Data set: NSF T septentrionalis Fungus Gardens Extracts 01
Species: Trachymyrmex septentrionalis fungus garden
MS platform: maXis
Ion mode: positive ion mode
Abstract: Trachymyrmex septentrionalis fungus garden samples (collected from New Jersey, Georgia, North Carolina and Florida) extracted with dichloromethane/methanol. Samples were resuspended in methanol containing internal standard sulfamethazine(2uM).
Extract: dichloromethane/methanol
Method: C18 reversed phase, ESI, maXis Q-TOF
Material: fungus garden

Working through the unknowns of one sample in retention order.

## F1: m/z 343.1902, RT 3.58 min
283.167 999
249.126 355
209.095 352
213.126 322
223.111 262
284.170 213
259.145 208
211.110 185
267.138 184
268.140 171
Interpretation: Composition C21H27O4+; not identified further.

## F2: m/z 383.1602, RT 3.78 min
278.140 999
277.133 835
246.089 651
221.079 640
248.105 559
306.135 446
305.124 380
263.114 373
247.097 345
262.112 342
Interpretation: Tentative composition C21H23N2O5+. (p = 0.54).
Peaks: 246.089 = C14H14O4+• | 247.097 = C14H15O4+ loss of C7H8N2O | 248.105 = C14H16O4+• | 263.114 = C14H17NO4+• | 277.133 = C18H17N2O+ loss of C3H6O4 | 278.140 = C18H18N2O+• | 305.124 = C16H19NO5+• | 306.135 = C19H18N2O2+•

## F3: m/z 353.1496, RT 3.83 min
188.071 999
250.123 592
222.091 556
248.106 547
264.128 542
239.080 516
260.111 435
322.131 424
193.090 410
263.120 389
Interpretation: Tentative composition C20H21N2O4+.

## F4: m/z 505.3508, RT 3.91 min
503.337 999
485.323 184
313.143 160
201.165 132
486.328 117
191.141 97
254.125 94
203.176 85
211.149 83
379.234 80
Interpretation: Tentative composition C30H49O6+.

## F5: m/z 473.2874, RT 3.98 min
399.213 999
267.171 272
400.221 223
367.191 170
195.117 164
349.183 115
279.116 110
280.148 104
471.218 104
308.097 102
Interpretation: Tentative composition C26H42NaO6+. (p = 0.59).
Peaks: 195.117 = C15H15+ | 267.171 = C17H24NaO+ | 399.213 = C22H32NaO5+ loss of C4H10O | 400.221 = C22H33NaO5+•

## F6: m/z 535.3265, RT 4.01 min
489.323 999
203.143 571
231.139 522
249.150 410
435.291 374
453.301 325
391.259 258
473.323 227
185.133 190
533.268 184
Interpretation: Tentative composition C30H47O8+. This scan alone may not settle the call.

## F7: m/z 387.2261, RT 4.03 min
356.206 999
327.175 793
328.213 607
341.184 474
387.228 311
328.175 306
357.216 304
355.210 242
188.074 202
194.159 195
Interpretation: Tentative composition C22H31N2O4+. This scan alone may not settle the call.

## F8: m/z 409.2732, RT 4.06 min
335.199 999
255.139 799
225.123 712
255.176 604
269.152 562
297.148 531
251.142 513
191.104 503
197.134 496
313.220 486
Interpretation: Tentative composition C27H37O3+. Much of the strong signal is not assigned to this ion.

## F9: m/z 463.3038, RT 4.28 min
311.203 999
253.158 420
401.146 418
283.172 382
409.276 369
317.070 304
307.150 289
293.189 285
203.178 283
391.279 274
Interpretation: Tentative composition C27H43O6+. Much of the strong signal is not assigned to this ion.

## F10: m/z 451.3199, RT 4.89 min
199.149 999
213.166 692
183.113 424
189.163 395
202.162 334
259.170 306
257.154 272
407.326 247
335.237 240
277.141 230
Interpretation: Tentative composition C30H43O3+. Much of the strong signal is not assigned to this ion.

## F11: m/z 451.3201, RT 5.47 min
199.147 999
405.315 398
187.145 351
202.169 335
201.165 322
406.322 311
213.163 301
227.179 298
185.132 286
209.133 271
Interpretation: Composition C30H43O3+; not identified further.

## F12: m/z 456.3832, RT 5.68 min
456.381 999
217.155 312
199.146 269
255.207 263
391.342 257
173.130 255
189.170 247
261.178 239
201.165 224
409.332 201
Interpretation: Tentative composition C30H50NO2+. Much of the strong signal is not assigned to this ion.

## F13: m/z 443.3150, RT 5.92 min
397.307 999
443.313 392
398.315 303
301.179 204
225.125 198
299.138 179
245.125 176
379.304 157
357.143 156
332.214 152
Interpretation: Tentative composition C28H43O4+. Much of the strong signal is not assigned to this ion.

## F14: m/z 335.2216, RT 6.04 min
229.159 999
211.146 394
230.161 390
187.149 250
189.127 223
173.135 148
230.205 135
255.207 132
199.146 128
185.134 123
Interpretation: C20H31O4+; most likely C20H30O4 as [M+H]+. No structure assigned.

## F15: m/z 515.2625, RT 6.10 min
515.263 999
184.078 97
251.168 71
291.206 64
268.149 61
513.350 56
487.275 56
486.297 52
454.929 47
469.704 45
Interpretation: Tentative composition C28H36N4NaO4+. This ion alone may not settle the call.

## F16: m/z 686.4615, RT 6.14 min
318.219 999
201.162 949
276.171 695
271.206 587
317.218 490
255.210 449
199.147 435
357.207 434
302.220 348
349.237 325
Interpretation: Tentative composition C40H64NO8+. (p = 0.81).
Peaks: 199.147 = C15H19+ | 255.210 = C19H27+ | 271.206 = C19H27O+ | 276.171 = C17H24O3+• | 318.219 = C20H30O3+• | 349.237 = C21H33O4+ | 357.207 = C22H29O4+

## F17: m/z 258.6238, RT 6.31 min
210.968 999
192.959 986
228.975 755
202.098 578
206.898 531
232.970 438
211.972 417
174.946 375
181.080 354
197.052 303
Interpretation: Reads as inorganic or metal-containing ion. (p = 0.65)

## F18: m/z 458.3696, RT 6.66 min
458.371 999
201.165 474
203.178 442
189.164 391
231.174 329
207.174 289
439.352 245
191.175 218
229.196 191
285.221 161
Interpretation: Tentative composition C30H49O3+. What was isolated is the M+1 isotope of that ion.

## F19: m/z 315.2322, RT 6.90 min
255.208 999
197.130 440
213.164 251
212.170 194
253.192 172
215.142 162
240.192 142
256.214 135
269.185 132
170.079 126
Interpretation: Tentative composition C21H31O2+. Much of the strong signal is not assigned to this ion.

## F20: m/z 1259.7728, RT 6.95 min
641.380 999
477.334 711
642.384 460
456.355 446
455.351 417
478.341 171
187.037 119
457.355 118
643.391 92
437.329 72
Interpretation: Tentative composition C78H108NaO12+. This ion alone may not settle the call. (p = 0.79).
Peaks: 187.037 = C9H8NaO3+ | 456.355 = C28H49NaO3+• | 478.341 = C30H47NaO3+•

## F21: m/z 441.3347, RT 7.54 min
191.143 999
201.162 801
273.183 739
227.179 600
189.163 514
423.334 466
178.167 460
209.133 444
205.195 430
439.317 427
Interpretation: Tentative composition C29H45O3+.

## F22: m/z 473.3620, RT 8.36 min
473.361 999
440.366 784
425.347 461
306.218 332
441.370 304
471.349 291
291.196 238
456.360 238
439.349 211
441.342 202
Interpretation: Composition C30H49O4+; not identified further.

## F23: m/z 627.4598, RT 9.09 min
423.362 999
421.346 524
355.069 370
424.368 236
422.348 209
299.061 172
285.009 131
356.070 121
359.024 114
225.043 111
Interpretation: Tentative composition C39H63O6+. (p = 0.56).
Peaks: 421.346 = C30H45O+ | 423.362 = C30H47O+

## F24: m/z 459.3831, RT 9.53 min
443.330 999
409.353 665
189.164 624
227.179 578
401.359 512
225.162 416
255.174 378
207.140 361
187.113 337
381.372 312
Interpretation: Tentative composition C30H51O3+. Much of the strong signal is not assigned to this ion.

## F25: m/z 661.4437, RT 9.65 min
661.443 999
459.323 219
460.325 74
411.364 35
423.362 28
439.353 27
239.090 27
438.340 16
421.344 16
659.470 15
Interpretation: Tentative composition C40H62NaO6+. (p = 0.69).
Peaks: 239.090 = C10H16NaO5+ | 423.362 = C30H47O+ | 439.353 = C28H48NaO2+ | 459.323 = C30H44NaO2+ | 661.443 = C40H62NaO6+ (precursor)
Ranked candidates for C40H62O6 [M+Na]+: 0.13 CC(C)C1=C2C3CCC4C5(C)CCC(OC(=O)CC(C)(C)C(=O)OC(C)(C)C)C(C)(C)C5CCC4(C)C3(C)CCC2(C=O)CC1=O | 0.04 CC(C)C1=C2C(CC1=O)C(C=O)CC1(C)C2CCC2C3(C)CCC(OC(=O)CC(C)(C)C(=O)OC(C)(C)C)C(C)(C)C3CCC21C | 0.04 CC(C)C1=C2C(CCC3(C)C2CCC2C4(C)CCC(OC(=O)CC(C)(C)C(=O)OC(C)(C)C)C(C)(C)C4CCC23C)C(C=O)C1=O | 0.79 none of these

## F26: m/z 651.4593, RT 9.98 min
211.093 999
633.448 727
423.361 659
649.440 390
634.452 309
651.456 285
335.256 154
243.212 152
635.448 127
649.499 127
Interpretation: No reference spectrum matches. Candidate ion formulas, none certain: C36H63N2O8+ (score 0.28, explains 70%). Precursor loses H2O to 633.448.

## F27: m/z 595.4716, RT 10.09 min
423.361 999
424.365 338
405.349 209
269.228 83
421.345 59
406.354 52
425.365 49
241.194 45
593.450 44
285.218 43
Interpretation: Tentative composition C39H63O4+. (p = 0.60).
Peaks: 241.194 = C18H25+ | 421.345 = C30H45O+ loss of C9H18O3 | 423.361 = C30H47O+ loss of C9H16O3

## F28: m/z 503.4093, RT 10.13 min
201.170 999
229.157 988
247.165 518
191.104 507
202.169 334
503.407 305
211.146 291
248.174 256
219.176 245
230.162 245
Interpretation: Tentative composition C32H55O4+. Much of the strong signal is not assigned to this ion.

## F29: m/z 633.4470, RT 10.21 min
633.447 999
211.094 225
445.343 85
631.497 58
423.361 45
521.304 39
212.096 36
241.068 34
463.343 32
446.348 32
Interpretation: C39H62NaO5+; most likely C39H62O5 as [M+Na]+. No structure assigned. This ion alone may not settle the call. (p = 0.79).
Peaks: 211.094 = C9H16NaO4+ | 445.343 = C30H46NaO+ loss of C9H16O4 | 463.343 = C28H47O5+ loss of C11H15Na | 633.447 = C39H62NaO5+ (precursor)

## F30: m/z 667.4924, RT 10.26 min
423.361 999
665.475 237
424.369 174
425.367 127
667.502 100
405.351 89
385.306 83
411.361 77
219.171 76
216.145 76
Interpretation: Tentative composition C42H67O6+. (p = 0.58).
Peaks: 405.351 = C30H45+ | 411.361 = C29H47O+ | 423.361 = C30H47O+ | 424.369 = C30H48O+•

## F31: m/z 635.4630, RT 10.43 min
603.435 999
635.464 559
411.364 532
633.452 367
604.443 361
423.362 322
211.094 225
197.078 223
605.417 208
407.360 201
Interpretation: Tentative composition C39H64NaO5+.
Peaks: 197.078 = C8H14NaO4+ | 211.094 = C9H16NaO4+ | 411.364 = C29H47O+ | 423.362 = C30H47O+ | 603.435 = C38H60NaO4+ loss of CH4O | 604.443 = C38H61NaO4+• | 605.417 = C37H58NaO5+ loss of C2H6 | 635.464 = C39H64NaO5+ (precursor)

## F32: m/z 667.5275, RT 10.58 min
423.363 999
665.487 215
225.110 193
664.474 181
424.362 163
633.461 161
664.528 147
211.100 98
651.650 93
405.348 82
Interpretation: Tentative composition C43H71O5+. This scan alone may not settle the call.

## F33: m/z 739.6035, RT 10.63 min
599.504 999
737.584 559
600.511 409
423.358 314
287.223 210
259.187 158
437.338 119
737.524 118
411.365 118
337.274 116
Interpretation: Tentative composition C42H84NaO8+. The call may need more than this one scan.

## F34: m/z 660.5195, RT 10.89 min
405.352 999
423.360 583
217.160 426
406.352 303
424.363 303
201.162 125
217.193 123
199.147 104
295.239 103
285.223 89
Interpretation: Composition C40H70NO6+; not identified further.
